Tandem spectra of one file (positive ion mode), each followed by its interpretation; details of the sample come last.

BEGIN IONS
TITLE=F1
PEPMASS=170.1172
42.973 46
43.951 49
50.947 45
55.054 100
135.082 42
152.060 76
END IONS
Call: Ion formula C9H16NO2+; adduct and structure open. Much of the strong signal is not assigned to this ion. Observed at 1.7 min. Collision energy 50.

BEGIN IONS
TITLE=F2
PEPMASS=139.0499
66.967 15
83.061 14
92.111 25
93.045 23 C5H5N2+
99.972 14
111.994 13
121.040 100 C6H5N2O+
END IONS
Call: [M+H]+ of C6H6N2O2; best candidate, uncertain: Urocanic acid, O=C(O)C=Cc1cnc[nH]1. (p = 0.53) The spectrum may be mixed. Observed at 1.7 min. Collision energy 50.
Chance of each structure for C6H6N2O2 [M+H]+: Urocanic acid, O=C(O)C=Cc1cnc[nH]1 (53%) | 4-aminonicotinic acid, Nc1ccncc1C(=O)O (4%) | other (43%)

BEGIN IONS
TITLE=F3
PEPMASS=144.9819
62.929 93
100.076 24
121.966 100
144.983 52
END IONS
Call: Reads as inorganic or metal-containing ion. A better scan would help confirm this. (p = 0.78). Observed at 1.7 min. Collision energy 50.

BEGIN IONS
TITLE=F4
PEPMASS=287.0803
81.070 32 C6H9+
97.005 79 CH6O3P+
177.067 99 C7H14O3P+
180.081 100
269.730 24
END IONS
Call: C9H21O6P2+; most likely C9H20O6P2 as [M+H]+. No structure assigned. (p = 0.73). Observed at 1.7 min. Collision energy 50.
Chance of each structure for C9H20O6P2 [M+H]+: CCC1(COP(C)(=O)OC)COP(C)(=O)OC1 (40%) | other (60%)

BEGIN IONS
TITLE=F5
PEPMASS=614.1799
466.106 6
479.118 3
480.125 8
481.130 15
494.138 3
495.054 2
495.146 50
496.154 75 C18H26N9O4S2+
555.167 79
614.181 100 C22H32N9O8S2+ (precursor)
END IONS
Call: Tentatively 5'-Methylthioinosine, CSCC1OC(n2cnc3c(=O)[nH]cnc32)C(O)C1O or a related isomer (C11H14N4O4S, [2M+NH4]+). This ion alone may not settle the call. (p = 0.59). Observed at 1.8 min. Collision energy 50.

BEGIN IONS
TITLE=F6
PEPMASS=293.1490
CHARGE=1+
60.081 37 C3H10N+
148.039 100 C8H6NO2+
174.055 53 C10H8NO2+
247.049 23
293.148 26 C15H21N2O4+ (precursor)
END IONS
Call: Tentative composition C15H21N2O4+. (p = 0.76). Observed at 1.8 min. Collision energy 50.

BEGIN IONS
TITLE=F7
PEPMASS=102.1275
46.065 5 C2H8N+
58.065 6 C3H8N+
74.097 15 C4H12N+
102.128 100 C6H16N+ (precursor)
END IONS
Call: Tentatively Triethylamine, CCN(CC)CC or a related isomer (C6H15N, [M+H]+). Class: Organonitrogen compounds. (p = 0.51). Observed at 1.8 min. Collision energy 50.
Chance of each structure for C6H15N [M+H]+: Triethylamine, CCN(CC)CC (48%) | other (52%)

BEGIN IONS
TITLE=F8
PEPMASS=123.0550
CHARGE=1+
76.094 3
80.049 19 C5H6N+
96.044 7 C5H6NO+
123.055 100 C6H7N2O+ (precursor)
END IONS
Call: [M+H]+ of C6H6N2O; best candidate, uncertain: Nicotinamide, NC(=O)c1cccnc1. (p = 0.51). Observed at 1.8 min. Collision energy 50.
Chance of each structure for C6H6N2O [M+H]+: Nicotinamide, NC(=O)c1cccnc1 (51%) | Isonicotinamide, NC(=O)c1ccncc1 (20%) | other (29%)

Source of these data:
Species: Homo sapiens (uninfected)
Acquired on: Thermo Orbitrap Exploris 240
Treatment: vehicle (DMSO)
Time: 12 h
Health: uninfected
Material: red blood cells
This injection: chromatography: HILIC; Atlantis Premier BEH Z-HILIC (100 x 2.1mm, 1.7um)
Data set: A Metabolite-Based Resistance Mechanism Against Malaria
